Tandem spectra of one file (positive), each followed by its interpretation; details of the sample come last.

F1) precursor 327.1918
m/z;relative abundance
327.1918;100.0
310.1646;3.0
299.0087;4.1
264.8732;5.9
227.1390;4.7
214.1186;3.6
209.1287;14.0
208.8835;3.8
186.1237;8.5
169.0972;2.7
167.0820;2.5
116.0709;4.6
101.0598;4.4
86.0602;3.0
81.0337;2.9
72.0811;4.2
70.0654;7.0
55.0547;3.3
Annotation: Likely formula C16H26N2O5 ([M+H]+, ion C16H27N2O5+). This scan alone may not settle the call. Confidence 0.90. Retention 1.1 min.
Candidates for C16H26N2O5 [M+H]+, with the chance of each: CCN(CC)C1C2OCC(O2)C(NCc2ccc(CO)o2)C1O (0.19); other (0.81)
Assigned peaks: 327.1918 precursor; 310.1646 C16H24NO5+; 227.1390 C11H19N2O3+; 209.1287 C11H17N2O2+; 169.0972 C8H13N2O2+; 167.0820 C8H11N2O2+; 116.0709 C5H10NO2+; 101.0598 C5H9O2+; 86.0602 C4H8NO+; 81.0337 C5H5O+; 72.0811 C4H10N+; 70.0654 C4H8N+; 55.0547 C4H7+

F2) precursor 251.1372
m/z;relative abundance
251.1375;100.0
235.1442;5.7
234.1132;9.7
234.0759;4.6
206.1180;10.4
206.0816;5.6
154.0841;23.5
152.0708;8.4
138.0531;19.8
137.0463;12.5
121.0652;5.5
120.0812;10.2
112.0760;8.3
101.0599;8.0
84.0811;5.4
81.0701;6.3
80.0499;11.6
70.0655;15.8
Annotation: Likely formula C11H20N2O3 ([M+Na]+, ion C11H20N2NaO3+). This scan alone may not settle the call. Confidence 0.72. Retention 1.0 min.
Candidates for C11H20N2O3 [M+Na]+, with the chance of each: Leucylproline, CC(C)CC(N)C(=O)N1CCCC1C(=O)O (0.10); H-Ile-Pro-OH, CCC(C)C(N)C(=O)N1CCCC1C(=O)O (0.05); other (0.85)
Assigned peaks: 251.1375 precursor; 154.0841 C6H13NNaO2+; 152.0708 C8H10NO2+; 138.0531 C5H9NNaO2+; 137.0463 C7H7NO2+•; 121.0652 C8H9O+; 120.0812 C8H10N+; 112.0760 C6H10NO+; 101.0599 C5H9O2+; 84.0811 C5H10N+; 81.0701 C6H9+; 80.0499 C5H6N+; 70.0655 C4H8N+

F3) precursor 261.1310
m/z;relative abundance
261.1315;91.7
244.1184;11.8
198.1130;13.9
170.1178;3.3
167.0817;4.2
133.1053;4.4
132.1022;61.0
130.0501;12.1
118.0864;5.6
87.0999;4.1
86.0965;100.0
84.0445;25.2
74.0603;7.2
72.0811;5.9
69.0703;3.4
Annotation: Low-mass fragments fit 132.1022 C6H14NO2+, 118.0864 C5H12NO2+, 86.0965 C5H12N+, 84.0445 C4H6NO+, 74.0603 C3H8NO+, 72.0811 C4H10N+. Possible markers: 86.0965 (leucine or isoleucine immonium), 84.0445 (glutamate or glutamine fragment). No confident formula. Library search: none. Retention 1.0 min.

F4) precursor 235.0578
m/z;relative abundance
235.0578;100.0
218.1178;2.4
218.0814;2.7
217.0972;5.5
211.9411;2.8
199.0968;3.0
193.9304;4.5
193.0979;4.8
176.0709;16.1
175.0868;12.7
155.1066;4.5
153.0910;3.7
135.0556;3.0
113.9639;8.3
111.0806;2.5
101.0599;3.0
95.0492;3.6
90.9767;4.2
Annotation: Best ion formula, uncertain: C10H12NaO5+. This scan alone may not settle the call. Retention 1.0 min.

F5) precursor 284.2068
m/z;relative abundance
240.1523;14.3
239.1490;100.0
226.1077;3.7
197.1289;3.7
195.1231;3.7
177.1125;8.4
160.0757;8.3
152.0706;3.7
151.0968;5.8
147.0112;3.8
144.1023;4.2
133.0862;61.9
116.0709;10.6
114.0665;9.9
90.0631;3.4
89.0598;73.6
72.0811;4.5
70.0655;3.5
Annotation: [M+NH4]+ of C12H26O6; best candidate, uncertain: 3,6,9,12,15-Pentaoxaheptadecan-1-ol, CCOCCOCCOCCOCCOCCO. Class: Organooxygen compounds. Confidence 0.52. Retention 1.0 min.
Candidates for C12H26O6 [M+NH4]+, with the chance of each: 3,6,9,12,15-Pentaoxaheptadecan-1-ol, CCOCCOCCOCCOCCOCCO (0.52); other (0.48)
Assigned peaks: 239.1490 C10H23O6+; 151.0968 C6H15O4+; 133.0862 C6H13O3+; 89.0598 C4H9O2+

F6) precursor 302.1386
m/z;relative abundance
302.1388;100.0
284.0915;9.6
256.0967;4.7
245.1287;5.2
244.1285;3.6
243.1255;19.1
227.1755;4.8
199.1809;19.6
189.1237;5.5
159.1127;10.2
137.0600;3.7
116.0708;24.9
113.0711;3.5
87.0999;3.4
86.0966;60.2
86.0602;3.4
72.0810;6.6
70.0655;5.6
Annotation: Likely formula C17H19NO4 ([M+H]+, ion C17H20NO4+). This scan alone may not settle the call. Confidence 0.79. Retention 1.0 min.
Candidates for C17H19NO4 [M+H]+, with the chance of each: Fenoxycarb, CCOC(=O)NCCOc1ccc(Oc2ccccc2)cc1 (0.25); other (0.75)
Assigned peaks: 302.1388 precursor; 256.0967 C15H14NO3+; 243.1255 C15H17NO2+•; 137.0600 C8H9O2+; 116.0708 C5H10NO2+; 86.0966 C5H12N+; 86.0602 C4H8NO+; 72.0810 C4H10N+; 70.0655 C4H8N+

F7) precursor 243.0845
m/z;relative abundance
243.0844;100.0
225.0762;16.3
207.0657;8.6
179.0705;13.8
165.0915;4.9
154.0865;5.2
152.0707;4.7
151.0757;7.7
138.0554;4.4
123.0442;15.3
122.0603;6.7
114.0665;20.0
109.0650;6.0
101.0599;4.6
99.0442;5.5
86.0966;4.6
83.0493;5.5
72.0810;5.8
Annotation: Best ion formula, uncertain: C10H12N4NaO2+. Another ion of the same compound would help confirm this. Confidence 0.63. Retention 1.1 min.
Assigned peaks: 243.0844 precursor; 225.0762 C10H10N4NaO+; 154.0865 C8H12NO2+; 152.0707 C8H10NO2+; 138.0554 C7H8NO2+; 123.0442 C7H7O2+; 122.0603 C7H8NO+; 114.0665 C4H8N3O+; 109.0650 C7H9O+; 101.0599 C5H9O2+; 99.0442 C5H7O2+; 83.0493 C5H7O+; 72.0810 C4H10N+

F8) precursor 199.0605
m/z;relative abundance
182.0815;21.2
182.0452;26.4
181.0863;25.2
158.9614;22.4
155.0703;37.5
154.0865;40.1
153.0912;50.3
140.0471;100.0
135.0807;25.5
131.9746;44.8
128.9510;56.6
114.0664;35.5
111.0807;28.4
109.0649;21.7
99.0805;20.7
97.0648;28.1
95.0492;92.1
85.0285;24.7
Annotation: Likely formula C9H10O5 ([M+H]+, ion C9H11O5+). This scan alone may not settle the call. Confidence 0.93. Retention 1.0 min.
Candidates for C9H10O5 [M+H]+, with the chance of each: Syringic acid, COc1cc(C(=O)O)cc(OC)c1O (0.13); 3-Hydroxy-4,5-dimethoxybenzoic acid, COc1cc(C(=O)O)cc(O)c1OC (0.09); other (0.78)
Assigned peaks: 155.0703 C8H11O3+; 140.0471 C7H8O3+•; 111.0807 C7H11O+; 109.0649 C7H9O+; 99.0805 C6H11O+; 97.0648 C6H9O+; 95.0492 C6H7O+; 85.0285 C4H5O2+

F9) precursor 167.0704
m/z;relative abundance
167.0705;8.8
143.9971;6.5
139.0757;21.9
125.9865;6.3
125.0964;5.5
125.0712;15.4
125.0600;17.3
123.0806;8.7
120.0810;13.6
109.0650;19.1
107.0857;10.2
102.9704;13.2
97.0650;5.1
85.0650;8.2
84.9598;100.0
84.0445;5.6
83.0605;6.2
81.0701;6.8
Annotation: Losses from the precursor: CO to 139.0757, C2H2O to 125.0600. Low-mass fragments fit 125.0712 C6H9N2O+, 125.0600 C7H9O2+, 107.0857 C8H11+, 85.0650 C5H9O+, 81.0701 C6H9+. No confident formula. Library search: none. Retention 1.1 min.

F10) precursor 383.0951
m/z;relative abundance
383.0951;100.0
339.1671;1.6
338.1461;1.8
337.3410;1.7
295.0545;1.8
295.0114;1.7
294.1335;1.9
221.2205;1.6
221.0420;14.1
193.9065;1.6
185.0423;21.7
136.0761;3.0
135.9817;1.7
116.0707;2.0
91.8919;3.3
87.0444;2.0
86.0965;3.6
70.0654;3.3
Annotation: Losses from the precursor: C6H10O5 to 221.0420. Low-mass fragments fit 136.0761 C8H10NO+, 116.0707 C5H10NO2+, 87.0444 C4H7O2+, 86.0965 C5H12N+, 70.0654 C4H8N+. Possible markers: 86.0965 (leucine or isoleucine immonium). No confident formula. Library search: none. Retention 1.0 min.

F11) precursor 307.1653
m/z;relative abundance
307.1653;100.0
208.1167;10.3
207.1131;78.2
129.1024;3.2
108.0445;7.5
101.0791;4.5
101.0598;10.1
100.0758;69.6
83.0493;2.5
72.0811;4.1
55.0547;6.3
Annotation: Best ion formula, uncertain: C16H23N2O4+. Another ion of the same compound would help confirm this. Confidence 0.82. Retention 1.0 min.
Assigned peaks: 307.1653 precursor; 207.1131 C11H15N2O2+; 129.1024 C6H13N2O+; 108.0445 C6H6NO+; 101.0598 C5H9O2+; 100.0758 C5H10NO+; 72.0811 C4H10N+; 55.0547 C4H7+

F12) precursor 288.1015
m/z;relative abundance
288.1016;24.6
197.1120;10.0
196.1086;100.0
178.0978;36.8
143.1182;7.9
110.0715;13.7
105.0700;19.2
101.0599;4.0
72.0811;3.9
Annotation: Low-mass fragments fit 143.1182 C7H15N2O+, 105.0700 C8H9+. Tentative formulas, best first: C11H18N3O4S+ (89% of fragment height). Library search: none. Retention 1.0 min.

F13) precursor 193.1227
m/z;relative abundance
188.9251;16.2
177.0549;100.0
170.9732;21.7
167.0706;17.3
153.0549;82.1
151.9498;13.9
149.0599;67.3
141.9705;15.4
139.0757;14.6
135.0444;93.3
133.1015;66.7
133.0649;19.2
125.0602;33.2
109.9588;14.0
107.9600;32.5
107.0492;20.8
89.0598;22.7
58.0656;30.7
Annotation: Likely formula C12H16O2 ([M+H]+, ion C12H17O2+). Retention 1.1 min.

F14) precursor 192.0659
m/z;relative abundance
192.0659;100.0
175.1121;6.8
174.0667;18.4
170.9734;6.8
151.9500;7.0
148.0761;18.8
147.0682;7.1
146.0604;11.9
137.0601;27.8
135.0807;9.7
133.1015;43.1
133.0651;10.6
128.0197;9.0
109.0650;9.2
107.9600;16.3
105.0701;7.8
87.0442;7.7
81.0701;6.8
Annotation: Likely formula C10H9NO3 ([M+H]+, ion C10H10NO3+). Retention 1.1 min.

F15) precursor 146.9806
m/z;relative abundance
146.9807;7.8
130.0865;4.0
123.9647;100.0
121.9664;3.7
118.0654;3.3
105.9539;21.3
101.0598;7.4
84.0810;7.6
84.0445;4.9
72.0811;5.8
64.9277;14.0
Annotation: Likely inorganic or metal-containing ion. Confidence 0.80. Retention 1.1 min.

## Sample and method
Organism or sample type: Homo sapiens
Acquired on: Q Exactive
Study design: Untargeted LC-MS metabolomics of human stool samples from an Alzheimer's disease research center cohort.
Material: stool
Dataset: U19 Stanford ADRC Samples
Accession: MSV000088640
